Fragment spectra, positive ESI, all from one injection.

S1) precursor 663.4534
msms = [(88.1143,2),(102.1284,3),(327.0787,1),(383.1385,2,"C22H24O4P+"),(439.2023,8,"C26H32O4P+"),(495.2657,28,"C30H40O4P+ loss of C12H24"),(525.9110,2),(537.3987,1),(542.9189,1),(548.4856,1),(551.3268,26,"C34H48O4P+ loss of C8H16"),(562.3996,10),(576.4145,13),(576.4368,3),(603.1613,1),(607.3889,33,"C38H56O4P+ loss of C4H8"),(661.3142,2),(663.4512,100,"C42H64O4P+ precursor")]
Assignment: Likely Tris(2,4-di-tert-butylphenyl)phosphate, CC(C)(C)c1ccc(OP(=O)(Oc2ccc(C(C)(C)C)cc2C(C)(C)C)Oc2ccc(C(C)(C)C)cc2C(C)(C)C)c(C(C)(C)C)c1 or a close isomer (C42H63O4P, [M+H]+). Class: Organic phosphoric acids and derivatives. tR 13.9 min.
Candidates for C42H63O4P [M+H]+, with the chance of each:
19% Tris(2,4-di-tert-butylphenyl)phosphate, CC(C)(C)c1ccc(OP(=O)(Oc2ccc(C(C)(C)C)cc2C(C)(C)C)Oc2ccc(C(C)(C)C)cc2C(C)(C)C)c(C(C)(C)C)c1
8% tris(3,5-ditert-butylphenyl) phosphate, CC(C)(C)c1cc(OP(=O)(Oc2cc(C(C)(C)C)cc(C(C)(C)C)c2)Oc2cc(C(C)(C)C)cc(C(C)(C)C)c2)cc(C(C)(C)C)c1
6% tris(2,5-ditert-butylphenyl) phosphate, CC(C)(C)c1ccc(C(C)(C)C)c(OP(=O)(Oc2cc(C(C)(C)C)ccc2C(C)(C)C)Oc2cc(C(C)(C)C)ccc2C(C)(C)C)c1
5% tris(3,4-ditert-butylphenyl) phosphate, CC(C)(C)c1ccc(OP(=O)(Oc2ccc(C(C)(C)C)c(C(C)(C)C)c2)Oc2ccc(C(C)(C)C)c(C(C)(C)C)c2)cc1C(C)(C)C
4% tris(2,3-ditert-butylphenyl) phosphate, CC(C)(C)c1cccc(OP(=O)(Oc2cccc(C(C)(C)C)c2C(C)(C)C)Oc2cccc(C(C)(C)C)c2C(C)(C)C)c1C(C)(C)C
58% not listed

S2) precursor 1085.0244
msms = [(547.4695,1),(561.4844,1),(575.5016,8),(601.5159,6,"C39H69O4+"),(603.5324,1,"C39H71O4+"),(785.7343,10,"C52H97O4+"),(787.7504,15,"C52H99O4+"),(799.7449,1),(811.7502,9,"C54H99O4+"),(813.7662,4,"C54H101O4+"),(825.7602,1),(839.7830,1,"C56H103O4+"),(1067.9893,3,"C70H131O6+ loss of NH3"),(1085.0170,100,"C70H134NO6+ precursor")]
Assignment: Tentative composition C70H134NO6+. tR 12.5 min.

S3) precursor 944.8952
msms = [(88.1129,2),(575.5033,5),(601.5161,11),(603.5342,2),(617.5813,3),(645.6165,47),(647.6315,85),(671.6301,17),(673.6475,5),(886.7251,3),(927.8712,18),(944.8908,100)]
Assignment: Precursor loses NH3 to 927.8712. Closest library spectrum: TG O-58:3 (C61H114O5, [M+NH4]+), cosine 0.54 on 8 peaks; too weak to name it. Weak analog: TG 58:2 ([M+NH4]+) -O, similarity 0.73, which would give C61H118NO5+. tR 11.5 min.

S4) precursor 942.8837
msms = [(88.1120,2),(184.0750,4,"C12H10NO+"),(573.4841,4,"C37H65O4+"),(599.5013,10),(601.5198,8,"C39H69O4+"),(603.5339,4,"C39H71O4+"),(617.5858,2),(641.5870,3),(643.5945,23),(645.6153,100,"C43H81O3+"),(647.6309,12,"C43H83O3+"),(669.6160,9,"C45H81O3+"),(671.6292,9,"C45H83O3+"),(882.6346,2),(884.7120,2),(925.8573,38,"C61H113O5+ loss of NH3"),(939.7988,3),(939.8314,2)]
Assignment: Tentative composition C61H116NO5+. tR 11.3 min.

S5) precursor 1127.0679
msms = [(575.5011,1),(603.5331,16),(827.7825,35,"C55H103O4+"),(829.7979,1),(855.8132,1,"C57H107O4+"),(1110.0374,2,"C73H137O6+ loss of NH3"),(1127.0651,100,"C73H140NO6+ precursor")]
Assignment: Tentative composition C73H140NO6+. tR 13.0 min.

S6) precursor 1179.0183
msms = [(261.2207,1),(575.5037,1),(577.5198,2),(597.4865,7),(599.5010,7),(601.5168,6),(603.5336,4),(857.7542,1),(861.7254,1),(877.7121,2),(879.7411,49,"C57H99O6+"),(881.7571,29,"C57H101O6+"),(905.7502,4),(907.7665,2),(1161.9930,1),(1179.0221,100,"C75H136NO8+ precursor")]
Assignment: Tentative composition C75H136NO8+. tR 11.1 min.
Candidates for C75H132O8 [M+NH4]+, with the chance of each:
11% CCC=CCC=CCC=CCCCCCCCC(=O)OC(COC(=O)CCCCCCCC=CCC=CCCCCC)COC(=O)CCCCCC(CCCCCCCCCCC)OC(=O)CCCCCCCC=CCCCCCCCC (in silico)
89% not listed

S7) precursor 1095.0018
msms = [(599.5001,14),(795.7222,3,"C53H95O4+"),(797.7338,26,"C53H97O4+"),(799.7538,2,"C53H99O4+"),(823.7558,1),(1009.9092,1),(1059.9574,1),(1077.9734,11,"C71H129O6+ loss of NH3"),(1095.0005,100,"C71H132NO6+ precursor")]
Assignment: Tentative composition C71H132NO6+. tR 12.0 min.

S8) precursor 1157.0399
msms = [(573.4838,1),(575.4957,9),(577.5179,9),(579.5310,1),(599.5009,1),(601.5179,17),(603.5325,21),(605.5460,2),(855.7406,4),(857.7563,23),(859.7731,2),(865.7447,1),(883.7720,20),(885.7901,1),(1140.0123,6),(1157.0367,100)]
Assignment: Likely formula C73H134O8 ([M+NH4]+, ion C73H138NO8+). tR 11.3 min.

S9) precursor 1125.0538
msms = [(573.4854,1),(601.5165,16),(825.7673,19,"C55H101O4+"),(827.7828,17,"C55H103O4+"),(853.7983,1,"C57H105O4+"),(1090.0092,1),(1108.0187,6,"C73H135O6+ loss of NH3"),(1121.4530,1),(1125.0488,100,"C73H138NO6+ precursor")]
Assignment: Tentative composition C73H138NO6+. tR 12.7 min.

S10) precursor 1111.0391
msms = [(573.4854,3),(587.5024,1),(601.5183,11),(811.7516,13,"C54H99O4+"),(813.7679,15,"C54H101O4+"),(825.7676,1,"C55H101O4+"),(839.7845,4,"C56H103O4+"),(1094.0094,5,"C72H133O6+ loss of NH3"),(1111.0342,100,"C72H136NO6+ precursor")]
Assignment: Tentative composition C72H136NO6+. tR 12.5 min.

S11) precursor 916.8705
msms = [(573.4872,4),(575.4977,4),(577.5238,4),(601.5169,19),(603.5313,12,"C39H71O4+"),(617.5803,59),(619.5989,100,"C41H79O3+"),(621.6119,4),(631.5676,4,"C41H75O4+"),(643.6021,8,"C43H79O3+"),(645.6141,16,"C43H81O3+"),(858.6895,6),(899.8367,21,"C59H111O5+ loss of NH3")]
Assignment: Tentative composition C59H114NO5+. tR 11.3 min.

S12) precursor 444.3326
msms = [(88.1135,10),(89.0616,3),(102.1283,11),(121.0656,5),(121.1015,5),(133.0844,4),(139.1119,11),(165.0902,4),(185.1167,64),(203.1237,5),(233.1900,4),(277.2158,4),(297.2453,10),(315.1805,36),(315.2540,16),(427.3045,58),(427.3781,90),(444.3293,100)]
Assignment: Precursor loses NH3 to 427.3045. Small ions: 139.1119 C9H15O+, 121.1015 C9H13+, 121.0656 C8H9O+, 102.1283 C6H16N+. tR 14.4 min.

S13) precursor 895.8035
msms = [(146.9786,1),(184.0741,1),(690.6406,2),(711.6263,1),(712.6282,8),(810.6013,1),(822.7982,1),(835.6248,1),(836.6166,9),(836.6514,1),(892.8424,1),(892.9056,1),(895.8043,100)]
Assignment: Ion formula C57H108NaO5+; adduct and structure open. Another ion of the same compound would help confirm this. tR 11.2 min.

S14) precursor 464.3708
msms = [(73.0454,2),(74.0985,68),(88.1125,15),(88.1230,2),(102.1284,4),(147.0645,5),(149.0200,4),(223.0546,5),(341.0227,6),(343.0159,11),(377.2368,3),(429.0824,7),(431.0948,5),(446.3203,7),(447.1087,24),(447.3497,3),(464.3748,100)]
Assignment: Small ions: 102.1284 C6H16N+, 88.1125 C5H14N+. tR 11.1 min.

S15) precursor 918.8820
msms = [(575.5033,4),(577.5153,3),(591.5653,5),(603.5302,12),(617.5908,4),(619.6012,100,"C41H79O3+"),(621.6164,15,"C41H81O3+"),(645.6162,25,"C43H81O3+"),(647.6338,17,"C43H83O3+"),(901.8569,12,"C59H113O5+ loss of NH3"),(918.8795,74,"C59H116NO5+ precursor")]
Assignment: Tentative composition C59H116NO5+. tR 11.4 min.

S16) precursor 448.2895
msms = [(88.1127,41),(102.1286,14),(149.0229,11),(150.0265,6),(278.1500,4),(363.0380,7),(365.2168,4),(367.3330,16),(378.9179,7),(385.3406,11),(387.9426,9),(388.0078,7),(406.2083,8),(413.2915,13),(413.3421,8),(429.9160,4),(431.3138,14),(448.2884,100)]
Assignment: Small ions: 102.1286 C6H16N+, 88.1127 C5H14N+. tR 13.8 min.

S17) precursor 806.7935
msms = [(184.0722,17),(392.2840,4),(415.3145,2),(506.3668,2),(507.5130,17,"C34H67O2+"),(533.5267,94,"C36H69O2+"),(535.5419,69,"C36H71O2+"),(561.5644,17),(563.5823,6),(689.6476,4),(690.6586,5),(691.6484,62),(748.5964,2),(771.6384,3),(788.6382,3),(789.6301,5),(789.7726,4),(806.7972,100,"C52H104NO4+ precursor")]
Assignment: Tentative composition C52H104NO4+. tR 11.1 min.

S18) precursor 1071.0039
msms = [(547.4700,2),(575.5018,13),(601.5180,1,"C39H69O4+"),(603.5331,3,"C39H71O4+"),(771.7198,15,"C51H95O4+"),(773.7346,10,"C51H97O4+"),(797.7355,10,"C53H97O4+"),(799.7513,12,"C53H99O4+"),(825.7687,1,"C55H101O4+"),(1053.9751,3,"C69H129O6+ loss of NH3"),(1067.5781,1),(1071.0012,100,"C69H132NO6+ precursor")]
Assignment: Tentative composition C69H132NO6+. tR 12.2 min.

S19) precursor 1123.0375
msms = [(599.5011,13),(601.5187,1),(823.7507,2,"C55H99O4+"),(825.7672,25,"C55H101O4+"),(827.7815,2,"C55H103O4+"),(1087.9930,1),(1106.0010,12,"C73H133O6+ loss of NH3"),(1123.0333,100,"C73H136NO6+ precursor")]
Assignment: Tentative composition C73H136NO6+. tR 12.3 min.

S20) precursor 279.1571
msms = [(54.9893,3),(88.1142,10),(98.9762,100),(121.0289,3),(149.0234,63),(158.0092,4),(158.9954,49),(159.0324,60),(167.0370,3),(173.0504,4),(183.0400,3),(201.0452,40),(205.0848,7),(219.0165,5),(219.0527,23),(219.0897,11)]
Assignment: Probably not a sample metabolite as such: calcium adduct ion, CaC10H27N2O4+. tR 11.2 min.

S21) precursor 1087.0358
msms = [(549.4846,2),(563.5029,2),(575.5073,1),(577.5170,12),(603.5331,2,"C39H71O4+"),(785.7270,1),(787.7517,20,"C52H99O4+"),(801.7687,1),(813.7665,17,"C54H101O4+"),(815.7809,3,"C54H103O4+"),(827.7747,1),(841.7948,1,"C56H105O4+"),(1070.0032,2,"C70H133O6+ loss of NH3"),(1087.0341,100,"C70H136NO6+ precursor")]
Assignment: Likely formula C70H132O6 ([M+NH4]+, ion C70H136NO6+). Class: Glycerolipids. tR 12.8 min.

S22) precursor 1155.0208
msms = [(261.2206,2,"C18H29O+"),(518.2695,2),(573.4874,6),(575.4999,3),(577.5194,7),(599.4996,18),(601.5185,8),(603.5316,11),(837.7273,2,"C55H97O5+"),(853.7369,2),(855.7408,32,"C55H99O6+"),(857.7500,3),(863.7479,2),(881.7581,50,"C57H101O6+"),(883.7772,5,"C57H103O6+"),(987.7542,2),(1138.0038,1),(1155.0245,100,"C73H136NO8+ precursor")]
Assignment: [M+NH4]+ of C73H132O8; a weak lead is CCCCCC=CCC=CCCCCCCCC(=O)OCC(COC(=O)CCCCCCCC=CCC=CCCCCC)OC(=O)CCCCCC(CCCCCCCCCCC)OC(=O)CCCCCCCCCCCCCCC or something close to it. Class: Glycerolipids. tR 11.2 min.
Candidates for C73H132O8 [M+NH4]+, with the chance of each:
22% CCCCCC=CCC=CCCCCCCCC(=O)OCC(COC(=O)CCCCCCCC=CCC=CCCCCC)OC(=O)CCCCCCCC(CCCCCCCCC)OC(=O)CCCCCCCCCCCCCCC
18% CCCCCC=CCC=CCCCCCCCC(=O)OCC(COC(=O)CCCCCCCC=CCC=CCCCCC)OC(=O)CCCCCC(CCCCCCCCCCC)OC(=O)CCCCCCCCCCCCCCC
13% CCCCCC=CCC=CCCCCCCCC(=O)OCC(COC(=O)CCCCCCCC=CCC=CCCCCC)OC(=O)CCCC(CCCCCCCCCCCCC)OC(=O)CCCCCCCCCCCCCCC
47% not listed

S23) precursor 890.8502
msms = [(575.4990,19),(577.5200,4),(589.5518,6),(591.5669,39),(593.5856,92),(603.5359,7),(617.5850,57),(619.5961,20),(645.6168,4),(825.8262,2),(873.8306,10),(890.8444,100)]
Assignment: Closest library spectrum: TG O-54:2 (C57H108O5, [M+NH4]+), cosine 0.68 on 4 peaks; too weak to name it. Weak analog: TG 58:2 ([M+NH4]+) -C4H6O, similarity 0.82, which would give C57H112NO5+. tR 11.2 min.

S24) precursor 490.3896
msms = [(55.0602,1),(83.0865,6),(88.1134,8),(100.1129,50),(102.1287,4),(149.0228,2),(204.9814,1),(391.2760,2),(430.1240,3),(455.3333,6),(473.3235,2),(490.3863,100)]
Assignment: Small ions: 100.1129 C6H14N+, 83.0865 C6H11+. Candidate ion formulas, none certain: C30H52NO4+ (44% of fragment height). tR 11.3 min.

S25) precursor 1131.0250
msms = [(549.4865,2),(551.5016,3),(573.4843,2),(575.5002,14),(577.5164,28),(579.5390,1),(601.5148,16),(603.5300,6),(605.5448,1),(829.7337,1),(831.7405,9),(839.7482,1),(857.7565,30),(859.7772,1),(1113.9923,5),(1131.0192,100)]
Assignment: Likely formula C71H132O8 ([M+NH4]+, ion C71H136NO8+). tR 11.3 min.

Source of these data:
Organism or sample type: Mus musculus
Study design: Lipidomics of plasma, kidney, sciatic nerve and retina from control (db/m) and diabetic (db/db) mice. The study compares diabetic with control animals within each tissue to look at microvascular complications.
Sample metadata: enos background: +/+; health: control; genotype: db/m; material: sciatic nerve
Project: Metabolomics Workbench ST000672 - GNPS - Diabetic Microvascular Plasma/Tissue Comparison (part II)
